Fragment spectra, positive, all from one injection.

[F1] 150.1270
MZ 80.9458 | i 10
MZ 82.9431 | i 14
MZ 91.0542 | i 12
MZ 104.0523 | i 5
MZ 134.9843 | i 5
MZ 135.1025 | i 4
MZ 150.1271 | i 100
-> Tentative composition C10H16N+. A better scan would help confirm this. tR 827 s.

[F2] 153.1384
MZ 111.0915 | i 10 | assignment C6H11N2+ (loss of C3H6)
MZ 112.1117 | i 4 | assignment C7H14N+ (loss of C2H3N)
MZ 153.1386 | i 100 | assignment precursor
-> Ion formula C9H17N2+; adduct and structure open. A better scan would help confirm this. tR 833 s.

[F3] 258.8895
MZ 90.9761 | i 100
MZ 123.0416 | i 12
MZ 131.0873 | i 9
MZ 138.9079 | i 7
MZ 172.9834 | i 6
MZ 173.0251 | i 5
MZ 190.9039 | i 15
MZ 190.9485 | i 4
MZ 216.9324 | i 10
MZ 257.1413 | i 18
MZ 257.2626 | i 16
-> Likely inorganic or metal-containing ion. A better scan would help confirm this. tR 837 s.

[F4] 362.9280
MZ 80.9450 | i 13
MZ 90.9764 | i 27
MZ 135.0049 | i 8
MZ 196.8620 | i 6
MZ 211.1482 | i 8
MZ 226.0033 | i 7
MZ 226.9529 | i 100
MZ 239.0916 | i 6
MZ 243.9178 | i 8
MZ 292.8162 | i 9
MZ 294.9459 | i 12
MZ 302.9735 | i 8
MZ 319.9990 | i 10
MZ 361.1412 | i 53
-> Likely inorganic or metal-containing ion. A better scan would help confirm this. tR 837 s.

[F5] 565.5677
MZ 226.9474 | i 5
MZ 281.2962 | i 10 | assignment C18H37N2+
MZ 282.2801 | i 100 | assignment C18H36NO+
MZ 283.2863 | i 25
MZ 284.2846 | i 5
MZ 299.3063 | i 10 | assignment C18H39N2O+
MZ 300.3094 | i 4
MZ 309.3282 | i 20 | assignment C20H41N2+
MZ 310.3095 | i 71 | assignment C20H40NO+
MZ 311.3137 | i 19
MZ 327.3376 | i 13 | assignment C20H43N2O+
MZ 562.3225 | i 11
MZ 565.5650 | i 100 | assignment precursor
-> [M+H]+ of C36H72N2O2; a weak lead is N-[2-(hexadecanoylamino)ethyl]octadecanamide, CCCCCCCCCCCCCCCCCC(=O)NCCNC(=O)CCCCCCCCCCCCCCC or something close to it. tR 843 s.
Possible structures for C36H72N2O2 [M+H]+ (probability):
- N-[2-(hexadecanoylamino)ethyl]octadecanamide, CCCCCCCCCCCCCCCCCC(=O)NCCNC(=O)CCCCCCCCCCCCCCC (0.42)
- other (0.58)

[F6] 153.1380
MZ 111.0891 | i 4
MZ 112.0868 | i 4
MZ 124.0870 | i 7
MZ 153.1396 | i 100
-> Tentative composition C9H17N2+. A better scan would help confirm this. tR 843 s.

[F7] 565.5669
MZ 134.9994 | i 3
MZ 281.2954 | i 6 | assignment C18H37N2+
MZ 282.2783 | i 45 | assignment C18H36NO+
MZ 283.2831 | i 9
MZ 299.3039 | i 9 | assignment C18H39N2O+
MZ 309.3257 | i 7 | assignment C20H41N2+
MZ 310.3112 | i 49 | assignment C20H40NO+
MZ 311.3125 | i 8
MZ 327.3347 | i 11 | assignment C20H43N2O+
MZ 430.9153 | i 3
MZ 562.3228 | i 6
MZ 565.5662 | i 100 | assignment precursor
-> [M+H]+ of C36H72N2O2; a weak lead is N-[2-(hexadecanoylamino)ethyl]octadecanamide, CCCCCCCCCCCCCCCCCC(=O)NCCNC(=O)CCCCCCCCCCCCCCC or something close to it. tR 844 s.
Possible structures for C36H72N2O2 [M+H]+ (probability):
- N-[2-(hexadecanoylamino)ethyl]octadecanamide, CCCCCCCCCCCCCCCCCC(=O)NCCNC(=O)CCCCCCCCCCCCCCC (0.42)
- other (0.58)

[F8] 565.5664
MZ 226.9508 | i 4
MZ 281.2948 | i 13 | assignment C18H37N2+
MZ 282.2790 | i 58 | assignment C18H36NO+
MZ 283.2809 | i 14
MZ 299.3054 | i 16 | assignment C18H39N2O+
MZ 309.3268 | i 7 | assignment C20H41N2+
MZ 310.3111 | i 70 | assignment C20H40NO+
MZ 311.3133 | i 14
MZ 327.3365 | i 16 | assignment C20H43N2O+
MZ 328.3451 | i 5
MZ 562.3340 | i 5
MZ 565.5680 | i 100 | assignment precursor
-> [M+H]+ of C36H72N2O2; a weak lead is N-[2-(hexadecanoylamino)ethyl]octadecanamide, CCCCCCCCCCCCCCCCCC(=O)NCCNC(=O)CCCCCCCCCCCCCCC or something close to it. tR 845 s.
Possible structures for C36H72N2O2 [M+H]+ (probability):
- N-[2-(hexadecanoylamino)ethyl]octadecanamide, CCCCCCCCCCCCCCCCCC(=O)NCCNC(=O)CCCCCCCCCCCCCCC (0.43)
- other (0.57)

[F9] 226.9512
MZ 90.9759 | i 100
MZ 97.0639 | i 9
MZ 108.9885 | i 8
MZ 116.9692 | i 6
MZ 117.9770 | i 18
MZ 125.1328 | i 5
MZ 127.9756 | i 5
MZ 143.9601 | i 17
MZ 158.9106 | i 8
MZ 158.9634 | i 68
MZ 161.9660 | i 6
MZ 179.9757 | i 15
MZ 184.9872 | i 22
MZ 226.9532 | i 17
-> Likely inorganic or metal-containing ion. tR 851 s.

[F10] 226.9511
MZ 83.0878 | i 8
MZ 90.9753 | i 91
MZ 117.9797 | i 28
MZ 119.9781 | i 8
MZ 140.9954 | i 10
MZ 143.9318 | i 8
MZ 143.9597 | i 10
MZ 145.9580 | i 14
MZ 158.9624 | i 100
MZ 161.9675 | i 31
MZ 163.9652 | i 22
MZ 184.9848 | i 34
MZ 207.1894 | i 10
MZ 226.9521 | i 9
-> Likely inorganic or metal-containing ion. tR 853 s.

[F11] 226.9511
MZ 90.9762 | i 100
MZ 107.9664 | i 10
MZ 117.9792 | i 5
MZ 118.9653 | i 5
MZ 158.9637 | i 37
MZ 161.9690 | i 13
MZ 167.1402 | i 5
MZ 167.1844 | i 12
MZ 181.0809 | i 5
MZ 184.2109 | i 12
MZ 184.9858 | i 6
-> Likely inorganic or metal-containing ion. tR 853 s.

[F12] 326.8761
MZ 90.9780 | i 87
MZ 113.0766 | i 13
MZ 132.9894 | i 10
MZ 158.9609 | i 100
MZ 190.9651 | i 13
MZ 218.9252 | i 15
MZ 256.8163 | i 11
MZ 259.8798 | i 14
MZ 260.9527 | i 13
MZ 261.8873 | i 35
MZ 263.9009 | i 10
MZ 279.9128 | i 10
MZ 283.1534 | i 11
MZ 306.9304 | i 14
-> Likely inorganic or metal-containing ion. A better scan would help confirm this. tR 854 s.

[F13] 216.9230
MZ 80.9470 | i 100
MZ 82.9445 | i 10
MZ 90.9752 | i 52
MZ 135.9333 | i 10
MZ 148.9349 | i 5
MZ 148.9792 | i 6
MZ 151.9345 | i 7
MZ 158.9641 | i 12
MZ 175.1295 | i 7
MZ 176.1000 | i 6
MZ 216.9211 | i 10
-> Probably not a sample metabolite as such: salt cluster ion, C2H2O4ClNa4+. tR 856 s.

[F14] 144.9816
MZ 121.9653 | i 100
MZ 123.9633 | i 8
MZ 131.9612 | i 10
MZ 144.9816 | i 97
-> Likely inorganic or metal-containing ion. tR 857 s.

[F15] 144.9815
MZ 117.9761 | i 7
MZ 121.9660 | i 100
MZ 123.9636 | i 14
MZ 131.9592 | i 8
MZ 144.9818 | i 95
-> Likely inorganic or metal-containing ion. tR 858 s.

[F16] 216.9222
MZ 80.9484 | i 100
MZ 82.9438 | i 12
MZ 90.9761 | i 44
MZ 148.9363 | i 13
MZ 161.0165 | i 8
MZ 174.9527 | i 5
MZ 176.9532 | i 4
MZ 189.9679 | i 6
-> Probably not a sample metabolite as such: salt cluster ion, C2O2ClF3Na3+. tR 858 s.

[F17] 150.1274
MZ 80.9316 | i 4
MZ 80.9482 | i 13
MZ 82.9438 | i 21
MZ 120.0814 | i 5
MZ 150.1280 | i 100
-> Tentative composition C10H16N+. A better scan would help confirm this. tR 859 s.

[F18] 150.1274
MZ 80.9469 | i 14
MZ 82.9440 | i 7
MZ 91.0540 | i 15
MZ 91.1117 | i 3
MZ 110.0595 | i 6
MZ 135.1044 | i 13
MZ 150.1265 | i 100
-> Tentative composition C10H16N+. tR 860 s.

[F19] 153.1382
MZ 95.0849 | i 5 | assignment C7H11+ (loss of C2H6N2)
MZ 125.0729 | i 3
MZ 153.1382 | i 100 | assignment precursor
-> Tentative composition C9H17N2+. A better scan would help confirm this. tR 866 s.

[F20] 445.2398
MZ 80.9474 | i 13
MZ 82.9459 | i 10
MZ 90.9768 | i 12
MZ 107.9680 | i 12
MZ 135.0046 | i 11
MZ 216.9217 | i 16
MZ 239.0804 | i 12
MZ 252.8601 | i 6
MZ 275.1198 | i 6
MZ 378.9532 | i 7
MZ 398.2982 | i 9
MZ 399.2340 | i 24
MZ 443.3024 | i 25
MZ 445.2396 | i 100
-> Mass differences fit CH2O2 to 399.2340. No confident formula. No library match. tR 868 s.

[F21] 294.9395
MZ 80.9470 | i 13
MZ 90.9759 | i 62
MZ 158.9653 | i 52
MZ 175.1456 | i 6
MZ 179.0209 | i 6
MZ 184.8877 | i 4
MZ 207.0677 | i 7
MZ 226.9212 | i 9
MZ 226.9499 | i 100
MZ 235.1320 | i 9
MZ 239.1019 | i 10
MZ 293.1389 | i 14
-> Likely inorganic or metal-containing ion. tR 870 s.

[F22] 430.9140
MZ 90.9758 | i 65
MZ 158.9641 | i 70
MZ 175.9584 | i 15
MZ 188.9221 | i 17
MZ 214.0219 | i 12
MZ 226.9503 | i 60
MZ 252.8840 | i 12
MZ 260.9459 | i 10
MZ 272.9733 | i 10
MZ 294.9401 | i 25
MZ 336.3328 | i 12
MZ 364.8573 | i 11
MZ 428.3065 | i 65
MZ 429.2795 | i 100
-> Likely inorganic or metal-containing ion. tR 871 s.

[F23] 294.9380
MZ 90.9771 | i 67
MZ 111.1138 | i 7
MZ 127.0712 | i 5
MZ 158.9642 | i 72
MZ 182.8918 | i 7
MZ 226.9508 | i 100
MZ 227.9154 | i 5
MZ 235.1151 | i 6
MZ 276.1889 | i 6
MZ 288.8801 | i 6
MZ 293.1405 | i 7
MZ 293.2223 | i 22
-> Likely inorganic or metal-containing ion. tR 872 s.

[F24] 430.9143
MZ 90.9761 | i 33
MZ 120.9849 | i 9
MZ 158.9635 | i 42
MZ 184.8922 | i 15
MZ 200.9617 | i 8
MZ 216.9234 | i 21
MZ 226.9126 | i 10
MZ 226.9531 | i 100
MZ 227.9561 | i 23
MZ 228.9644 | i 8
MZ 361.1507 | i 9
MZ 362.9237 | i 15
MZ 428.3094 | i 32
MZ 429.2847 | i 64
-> Likely inorganic or metal-containing ion. A better scan would help confirm this. tR 873 s.

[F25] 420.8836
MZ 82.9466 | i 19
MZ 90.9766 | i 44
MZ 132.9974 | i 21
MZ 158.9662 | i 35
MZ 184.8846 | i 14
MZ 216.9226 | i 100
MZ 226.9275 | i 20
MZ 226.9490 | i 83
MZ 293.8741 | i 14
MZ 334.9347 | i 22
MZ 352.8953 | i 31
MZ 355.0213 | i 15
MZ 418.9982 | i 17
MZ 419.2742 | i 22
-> Likely inorganic or metal-containing ion. A better scan would help confirm this. tR 873 s.

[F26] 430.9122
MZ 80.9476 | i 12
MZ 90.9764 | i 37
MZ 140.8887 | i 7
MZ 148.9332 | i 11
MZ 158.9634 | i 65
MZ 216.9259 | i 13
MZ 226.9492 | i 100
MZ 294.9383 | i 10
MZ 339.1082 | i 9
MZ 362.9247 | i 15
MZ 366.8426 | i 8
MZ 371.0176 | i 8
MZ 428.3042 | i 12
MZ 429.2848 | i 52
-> Likely inorganic or metal-containing ion. tR 874 s.

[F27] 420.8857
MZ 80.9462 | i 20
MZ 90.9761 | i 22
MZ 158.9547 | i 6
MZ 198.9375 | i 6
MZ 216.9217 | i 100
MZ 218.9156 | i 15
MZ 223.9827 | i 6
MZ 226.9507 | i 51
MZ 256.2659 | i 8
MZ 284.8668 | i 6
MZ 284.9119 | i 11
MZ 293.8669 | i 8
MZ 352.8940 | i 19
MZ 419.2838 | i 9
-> Likely inorganic or metal-containing ion. A better scan would help confirm this. tR 875 s.

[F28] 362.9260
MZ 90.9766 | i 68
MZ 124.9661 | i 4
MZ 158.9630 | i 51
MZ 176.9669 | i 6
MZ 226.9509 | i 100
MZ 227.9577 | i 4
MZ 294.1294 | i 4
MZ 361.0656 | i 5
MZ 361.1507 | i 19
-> Likely inorganic or metal-containing ion. tR 876 s.

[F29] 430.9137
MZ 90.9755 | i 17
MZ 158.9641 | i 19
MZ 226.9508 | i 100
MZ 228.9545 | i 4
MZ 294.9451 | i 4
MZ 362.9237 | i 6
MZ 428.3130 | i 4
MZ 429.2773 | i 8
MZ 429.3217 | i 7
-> Likely inorganic or metal-containing ion. tR 876 s.

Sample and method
Species: Mus musculus
Mass spectrometer: Bruker impact HD (Q-TOF)
Preparation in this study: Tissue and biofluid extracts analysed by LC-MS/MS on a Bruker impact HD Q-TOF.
Time: embryonic day 17.5
Treatment: poly(I:C) (maternal immune stimulation)
Data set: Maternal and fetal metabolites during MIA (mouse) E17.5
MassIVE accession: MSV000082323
